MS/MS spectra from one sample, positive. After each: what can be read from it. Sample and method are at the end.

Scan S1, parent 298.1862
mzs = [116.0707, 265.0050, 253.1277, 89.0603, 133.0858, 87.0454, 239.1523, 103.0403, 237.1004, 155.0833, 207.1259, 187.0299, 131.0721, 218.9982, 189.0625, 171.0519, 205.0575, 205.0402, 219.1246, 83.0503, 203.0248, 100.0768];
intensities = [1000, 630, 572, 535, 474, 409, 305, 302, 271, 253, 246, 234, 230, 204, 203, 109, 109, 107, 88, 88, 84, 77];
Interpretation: Ion formula C12H28NO7+; adduct and structure open. This scan alone may not settle the call. Retention 0.8 min.

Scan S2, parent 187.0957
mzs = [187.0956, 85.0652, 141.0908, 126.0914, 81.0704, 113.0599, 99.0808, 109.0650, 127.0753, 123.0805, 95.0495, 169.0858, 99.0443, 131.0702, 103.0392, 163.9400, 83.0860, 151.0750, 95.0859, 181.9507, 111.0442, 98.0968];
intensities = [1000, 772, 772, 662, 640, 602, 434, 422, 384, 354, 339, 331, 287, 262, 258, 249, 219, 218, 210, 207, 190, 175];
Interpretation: Losses from the precursor: H2O to 169.0858, CH2O2 to 141.0908, C2H4O2 to 127.0753, CH2O2 + H2O to 123.0805. Fragments with one fitting formula: 113.0599 C6H9O2+, 111.0442 C6H7O2+, 109.0650 C7H9O+, 103.0392 C4H7O3+, 99.0808 C6H11O+, 99.0443 C5H7O2+, 95.0859 C7H11+, 95.0495 C6H7O+, 85.0652 C5H9O+, 83.0860 C6H11+, 81.0704 C6H9+. Retention 0.8 min.

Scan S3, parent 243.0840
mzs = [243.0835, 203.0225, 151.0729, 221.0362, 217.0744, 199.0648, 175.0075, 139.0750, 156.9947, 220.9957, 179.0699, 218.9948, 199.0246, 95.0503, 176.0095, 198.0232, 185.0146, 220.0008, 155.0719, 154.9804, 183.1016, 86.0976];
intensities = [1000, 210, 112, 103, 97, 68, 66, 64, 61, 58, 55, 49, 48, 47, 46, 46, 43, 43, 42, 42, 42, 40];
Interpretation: No annotation. Retention 0.9 min.

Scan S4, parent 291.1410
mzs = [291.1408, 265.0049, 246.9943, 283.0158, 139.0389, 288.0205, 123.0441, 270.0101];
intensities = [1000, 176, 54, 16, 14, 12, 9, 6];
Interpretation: Ion formula C11H24NaO7+; adduct and structure open. This ion alone may not settle the call. Retention 0.9 min.

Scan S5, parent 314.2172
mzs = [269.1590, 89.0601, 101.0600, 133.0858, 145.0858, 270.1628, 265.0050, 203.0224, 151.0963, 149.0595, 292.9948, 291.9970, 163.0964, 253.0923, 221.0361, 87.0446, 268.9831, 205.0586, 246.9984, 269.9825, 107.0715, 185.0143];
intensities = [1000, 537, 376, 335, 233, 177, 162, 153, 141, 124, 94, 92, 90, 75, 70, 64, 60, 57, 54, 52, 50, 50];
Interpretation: Likely formula C13H28O7 ([M+NH4]+, ion C13H32NO7+). (p = 0.80). Retention 0.9 min.
Assigned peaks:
  269.1590 C11H25O7+ (C2H7N lost)
  163.0964 C7H15O4+
  151.0963 C6H15O4+
  149.0595 C9H9O2+
  145.0858 C7H13O3+
  101.0600 C5H9O2+
  89.0601 C4H9O2+
  87.0446 C4H7O2+

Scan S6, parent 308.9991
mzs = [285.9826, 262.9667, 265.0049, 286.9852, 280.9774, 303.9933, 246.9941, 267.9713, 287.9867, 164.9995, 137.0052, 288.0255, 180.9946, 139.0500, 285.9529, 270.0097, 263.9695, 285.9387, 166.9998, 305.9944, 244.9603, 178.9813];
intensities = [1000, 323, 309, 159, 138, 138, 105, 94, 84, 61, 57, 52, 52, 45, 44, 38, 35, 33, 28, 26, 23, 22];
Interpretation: Probably not a sample metabolite as such: iron adduct ion, FeC11H13N2O3S+. (p = 0.74). Retention 0.9 min.

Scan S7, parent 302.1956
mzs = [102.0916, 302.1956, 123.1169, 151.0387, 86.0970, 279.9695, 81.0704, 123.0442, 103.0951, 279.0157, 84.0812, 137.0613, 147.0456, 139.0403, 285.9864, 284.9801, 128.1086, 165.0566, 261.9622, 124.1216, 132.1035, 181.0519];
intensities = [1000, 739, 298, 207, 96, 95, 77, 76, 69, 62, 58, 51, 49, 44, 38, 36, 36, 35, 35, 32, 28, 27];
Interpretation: Likely CC1(C)CC(OC(=O)CCC(=O)O)CC(C)(C)N1CCO (C15H27NO5, [M+H]+). (p = 0.70). Retention 0.9 min.
Assigned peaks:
  302.1956 C15H28NO5+ precursor
  151.0387 C8H7O3+
  123.1169 C9H15+
  123.0442 C7H7O2+
  102.0916 C5H12NO+
  86.0970 C5H12N+
  84.0812 C5H10N+ tetrahydropyridinium (piperidine type)
  81.0704 C6H9+
Candidates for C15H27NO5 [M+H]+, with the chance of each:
  CC1(C)CC(OC(=O)CCC(=O)O)CC(C)(C)N1CCO, p=0.70
  something else, p=0.30

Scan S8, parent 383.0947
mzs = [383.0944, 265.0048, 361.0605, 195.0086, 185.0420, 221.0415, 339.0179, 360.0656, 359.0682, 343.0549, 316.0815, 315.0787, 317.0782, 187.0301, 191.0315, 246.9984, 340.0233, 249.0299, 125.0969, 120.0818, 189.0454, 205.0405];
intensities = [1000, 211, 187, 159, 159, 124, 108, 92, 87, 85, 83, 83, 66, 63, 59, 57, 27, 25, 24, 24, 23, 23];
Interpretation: Losses from the precursor: C6H10O5 to 221.0415. Fragments with one fitting formula: 125.0969 C8H13O+. Retention 0.9 min.

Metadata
Source given for the study: environmental samples
Mass spectrometer: Q Exactive
Setting: roommates apartment
Material: surface swab
Extract: 50% ethanol swab
Title: MS Human Habitat Group 4
